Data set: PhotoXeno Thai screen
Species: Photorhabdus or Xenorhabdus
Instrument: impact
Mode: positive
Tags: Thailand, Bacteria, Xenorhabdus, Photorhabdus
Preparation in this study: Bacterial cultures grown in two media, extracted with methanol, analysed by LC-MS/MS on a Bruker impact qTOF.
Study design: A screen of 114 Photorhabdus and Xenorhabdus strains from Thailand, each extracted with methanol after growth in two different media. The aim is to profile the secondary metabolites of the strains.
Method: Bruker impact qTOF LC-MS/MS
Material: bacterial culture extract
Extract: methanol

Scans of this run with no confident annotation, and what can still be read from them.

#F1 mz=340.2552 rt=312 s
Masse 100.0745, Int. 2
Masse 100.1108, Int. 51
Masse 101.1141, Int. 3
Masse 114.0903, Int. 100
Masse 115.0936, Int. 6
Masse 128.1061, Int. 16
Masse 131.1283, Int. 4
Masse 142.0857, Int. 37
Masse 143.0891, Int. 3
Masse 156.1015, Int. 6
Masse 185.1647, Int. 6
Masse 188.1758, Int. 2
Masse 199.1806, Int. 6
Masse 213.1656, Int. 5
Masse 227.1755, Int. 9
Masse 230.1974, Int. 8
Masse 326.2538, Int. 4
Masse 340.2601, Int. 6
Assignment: Small ions: 100.1108 C6H14N+. Tentative formulas, best first: C18H34N3O3+ 0.09.

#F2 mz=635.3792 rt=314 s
Masse 98.0580, Int. 7
Masse 100.1111, Int. 7
Masse 131.0699, Int. 8 = C6H11O3+
Masse 133.0854, Int. 100 = C6H13O3+ (piece *CCOCCOCCO)
Masse 134.0917, Int. 8
Masse 147.0544, Int. 9
Masse 177.1137, Int. 24
Masse 221.1380, Int. 12 = C10H21O5+ (piece *CCOCCOCCOCCOCCO)
Masse 227.1032, Int. 7 = C15H15O2+
Masse 263.1375, Int. 8
Masse 309.1829, Int. 10 = C21H25O2+
Masse 326.2434, Int. 7
Masse 327.1361, Int. 28
Masse 328.1344, Int. 16
Masse 379.2449, Int. 32
Masse 379.7456, Int. 13
Masse 406.2547, Int. 7
Masse 617.3209, Int. 7
Assignment: Likely HO-PEG14-OH, OCCOCCOCCOCCOCCOCCOCCOCCOCCOCCOCCOCCOCCOCCO (C28H58O15, [M+H]+). Confidence 0.83.
Chance of each structure for C28H58O15 [M+H]+: HO-PEG14-OH, OCCOCCOCCOCCOCCOCCOCCOCCOCCOCCOCCOCCOCCOCCO 83%; none of these 17%

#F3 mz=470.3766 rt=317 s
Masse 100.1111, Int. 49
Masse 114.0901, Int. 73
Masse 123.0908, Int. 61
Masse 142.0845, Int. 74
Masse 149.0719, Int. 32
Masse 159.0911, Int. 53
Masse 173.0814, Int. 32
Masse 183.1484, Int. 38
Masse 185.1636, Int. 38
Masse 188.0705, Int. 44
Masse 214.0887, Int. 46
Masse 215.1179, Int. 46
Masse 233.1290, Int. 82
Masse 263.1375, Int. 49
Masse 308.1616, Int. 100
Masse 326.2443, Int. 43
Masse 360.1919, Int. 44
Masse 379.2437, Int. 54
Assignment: Small ions: 100.1111 C6H14N+.

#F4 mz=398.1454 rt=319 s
Masse 100.1109, Int. 75 = C6H14N+
Masse 112.0858, Int. 40 = C5H10N3+
Masse 114.0904, Int. 89 = C6H12NO+
Masse 118.0678, Int. 30 = C5H12NS+
Masse 120.0804, Int. 24 = C8H10N+
Masse 126.1018, Int. 33 = C6H12N3+
Masse 133.0840, Int. 22 = C6H13O3+
Masse 142.0853, Int. 47 = C7H12NO2+
Masse 146.0602, Int. 21 = C9H8NO+
Masse 159.0919, Int. 41 = C10H11N2+
Masse 167.0808, Int. 74 = C8H11N2O2+
Masse 182.0491, Int. 93
Masse 188.0706, Int. 49 = C11H10NO2+
Masse 266.1073, Int. 100 = C11H16N5OS+
Masse 286.2044, Int. 17
Masse 307.2116, Int. 18
Masse 375.2541, Int. 25
Masse 394.2654, Int. 41
Assignment: Tentatively 2-Methylthioribosyl-trans-zeatin, CSc1nc(NCC=C(C)CO)c2ncn(C3OC(CO)C(O)C3O)c2n1 (C16H23N5O5S, [M+H]+). This scan alone may not settle the call. Confidence 0.65.
Chance of each structure for C16H23N5O5S [M+H]+: 2-Methylthioribosyl-trans-zeatin, CSc1nc(NCC=C(C)CO)c2ncn(C3OC(CO)C(O)C3O)c2n1 65%; none of these 35%

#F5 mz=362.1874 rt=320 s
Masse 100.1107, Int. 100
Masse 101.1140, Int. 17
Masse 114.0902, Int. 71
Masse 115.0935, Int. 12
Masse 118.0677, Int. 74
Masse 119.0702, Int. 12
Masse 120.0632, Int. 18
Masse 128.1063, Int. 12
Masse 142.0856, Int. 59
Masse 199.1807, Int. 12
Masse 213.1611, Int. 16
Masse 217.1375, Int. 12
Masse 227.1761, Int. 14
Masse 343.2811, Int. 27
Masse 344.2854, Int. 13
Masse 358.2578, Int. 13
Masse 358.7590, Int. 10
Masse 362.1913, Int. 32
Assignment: Small ions: 120.0632 C4H10NO3+, 100.1107 C6H14N+.

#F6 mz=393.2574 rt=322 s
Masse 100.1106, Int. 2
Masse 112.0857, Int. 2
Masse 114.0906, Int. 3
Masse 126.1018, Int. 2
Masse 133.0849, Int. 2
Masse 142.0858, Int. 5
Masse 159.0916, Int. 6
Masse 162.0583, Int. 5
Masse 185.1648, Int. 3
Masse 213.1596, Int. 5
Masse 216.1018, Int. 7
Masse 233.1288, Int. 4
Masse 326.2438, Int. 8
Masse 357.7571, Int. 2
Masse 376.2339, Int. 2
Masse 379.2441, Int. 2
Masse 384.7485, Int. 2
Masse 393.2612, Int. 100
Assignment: Precursor loses NH3 to 376.2339. Small ions: 100.1106 C6H14N+.

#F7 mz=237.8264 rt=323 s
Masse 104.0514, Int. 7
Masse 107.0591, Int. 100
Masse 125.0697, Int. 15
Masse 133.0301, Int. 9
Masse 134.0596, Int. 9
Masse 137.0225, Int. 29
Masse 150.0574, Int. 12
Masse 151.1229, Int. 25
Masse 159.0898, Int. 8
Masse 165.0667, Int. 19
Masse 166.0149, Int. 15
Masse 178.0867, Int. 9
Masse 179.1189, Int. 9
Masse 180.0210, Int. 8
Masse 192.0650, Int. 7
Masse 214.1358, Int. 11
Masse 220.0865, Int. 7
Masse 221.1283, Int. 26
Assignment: No annotation.

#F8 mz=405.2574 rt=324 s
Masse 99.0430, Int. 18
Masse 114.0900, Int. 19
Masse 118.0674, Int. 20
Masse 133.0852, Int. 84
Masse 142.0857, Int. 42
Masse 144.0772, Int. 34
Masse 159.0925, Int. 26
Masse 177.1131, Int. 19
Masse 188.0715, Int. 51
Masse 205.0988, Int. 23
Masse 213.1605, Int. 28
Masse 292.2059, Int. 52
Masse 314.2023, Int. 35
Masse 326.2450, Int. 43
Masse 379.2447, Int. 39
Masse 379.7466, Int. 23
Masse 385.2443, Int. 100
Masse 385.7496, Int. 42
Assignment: Unknown.

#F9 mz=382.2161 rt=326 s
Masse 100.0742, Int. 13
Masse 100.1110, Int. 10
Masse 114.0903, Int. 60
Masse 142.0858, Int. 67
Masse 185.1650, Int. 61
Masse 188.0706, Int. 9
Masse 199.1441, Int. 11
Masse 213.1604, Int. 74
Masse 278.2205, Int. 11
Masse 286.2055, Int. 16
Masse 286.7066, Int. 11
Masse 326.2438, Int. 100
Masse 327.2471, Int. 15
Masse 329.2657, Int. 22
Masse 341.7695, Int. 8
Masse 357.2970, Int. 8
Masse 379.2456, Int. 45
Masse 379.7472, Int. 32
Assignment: Small ions: 100.1110 C6H14N+.

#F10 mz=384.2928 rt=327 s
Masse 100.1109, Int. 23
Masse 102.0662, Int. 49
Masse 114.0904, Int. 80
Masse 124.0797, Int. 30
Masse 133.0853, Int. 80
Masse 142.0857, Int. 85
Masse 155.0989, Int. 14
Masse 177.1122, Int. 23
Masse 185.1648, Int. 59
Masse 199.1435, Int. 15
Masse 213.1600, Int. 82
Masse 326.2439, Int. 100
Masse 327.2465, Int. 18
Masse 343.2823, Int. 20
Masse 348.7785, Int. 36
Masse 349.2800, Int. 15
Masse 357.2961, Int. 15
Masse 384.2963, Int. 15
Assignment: Small ions: 100.1109 C6H14N+.

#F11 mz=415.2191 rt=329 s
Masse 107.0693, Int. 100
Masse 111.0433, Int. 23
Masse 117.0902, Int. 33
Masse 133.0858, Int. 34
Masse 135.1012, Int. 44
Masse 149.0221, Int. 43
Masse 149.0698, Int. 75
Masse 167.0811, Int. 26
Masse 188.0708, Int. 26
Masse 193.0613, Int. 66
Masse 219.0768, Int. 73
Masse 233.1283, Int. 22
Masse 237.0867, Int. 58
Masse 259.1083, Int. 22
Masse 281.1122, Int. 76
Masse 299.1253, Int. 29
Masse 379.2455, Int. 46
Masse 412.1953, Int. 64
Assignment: Precursor loses HCl to 379.2455. Small ions: 107.0693 C4H11O3+. Tentative formulas, best first: C23H31N2O5+ 0.30.

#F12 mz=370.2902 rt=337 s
Masse 100.1105, Int. 38 = C6H14N+
Masse 107.0474, Int. 11 = C7H7O+
Masse 114.0906, Int. 73 = C6H12NO+
Masse 118.0676, Int. 78
Masse 128.1053, Int. 11 = C7H14NO+
Masse 142.0858, Int. 100 = C7H12NO2+
Masse 159.0910, Int. 22
Masse 185.1646, Int. 21
Masse 188.0707, Int. 16
Masse 188.1754, Int. 21
Masse 213.1593, Int. 27
Masse 217.1371, Int. 13
Masse 220.1694, Int. 17
Masse 222.1418, Int. 16
Masse 227.1776, Int. 13
Masse 326.2442, Int. 35
Masse 340.2590, Int. 11
Masse 370.2934, Int. 15 = precursor
Assignment: Best ion formula, uncertain: C21H40NO4+. This scan alone may not settle the call. Confidence 0.62.

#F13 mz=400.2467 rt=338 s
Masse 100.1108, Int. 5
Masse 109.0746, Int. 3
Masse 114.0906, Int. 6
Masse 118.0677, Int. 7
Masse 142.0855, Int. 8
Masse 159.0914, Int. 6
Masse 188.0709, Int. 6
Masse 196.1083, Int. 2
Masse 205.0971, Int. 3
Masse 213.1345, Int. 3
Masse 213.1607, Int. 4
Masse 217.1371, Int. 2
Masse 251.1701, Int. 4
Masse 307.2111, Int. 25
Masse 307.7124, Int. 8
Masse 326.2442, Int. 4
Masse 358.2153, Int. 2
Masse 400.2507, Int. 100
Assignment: Precursor loses C2H2O3 to 326.2442. Small ions: 100.1108 C6H14N+.

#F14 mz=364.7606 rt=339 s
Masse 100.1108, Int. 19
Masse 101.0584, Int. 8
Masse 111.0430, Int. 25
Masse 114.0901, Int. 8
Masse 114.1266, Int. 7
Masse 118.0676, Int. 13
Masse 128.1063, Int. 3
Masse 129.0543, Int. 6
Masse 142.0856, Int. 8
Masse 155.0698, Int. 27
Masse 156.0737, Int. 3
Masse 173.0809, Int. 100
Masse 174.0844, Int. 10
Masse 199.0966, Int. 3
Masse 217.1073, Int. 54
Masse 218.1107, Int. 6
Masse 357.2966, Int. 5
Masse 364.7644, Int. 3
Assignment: Small ions: 114.1266 C7H16N+, 100.1108 C6H14N+.

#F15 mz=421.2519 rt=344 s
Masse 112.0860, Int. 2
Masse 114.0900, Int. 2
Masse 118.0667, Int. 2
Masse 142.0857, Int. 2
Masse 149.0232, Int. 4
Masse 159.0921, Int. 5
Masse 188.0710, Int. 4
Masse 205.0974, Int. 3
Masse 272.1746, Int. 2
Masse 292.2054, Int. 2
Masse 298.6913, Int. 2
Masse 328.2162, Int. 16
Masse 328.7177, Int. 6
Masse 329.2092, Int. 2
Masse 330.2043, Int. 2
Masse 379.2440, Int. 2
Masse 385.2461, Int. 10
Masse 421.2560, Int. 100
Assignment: Precursor loses C2H2O to 379.2440.
